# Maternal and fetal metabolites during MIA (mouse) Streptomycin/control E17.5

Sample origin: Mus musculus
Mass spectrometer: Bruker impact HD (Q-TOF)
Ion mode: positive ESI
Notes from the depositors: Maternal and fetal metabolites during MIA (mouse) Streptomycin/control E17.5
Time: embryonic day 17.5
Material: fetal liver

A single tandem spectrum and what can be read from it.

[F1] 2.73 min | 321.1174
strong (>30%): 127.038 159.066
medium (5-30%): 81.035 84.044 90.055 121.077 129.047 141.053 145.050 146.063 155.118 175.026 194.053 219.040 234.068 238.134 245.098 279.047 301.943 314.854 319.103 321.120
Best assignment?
Precursor loses C6H12O6 to 141.053. Low-mass fragments fit 121.077 C7H9N2+, 90.055 C3H8NO2+. Formula: undetermined. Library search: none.
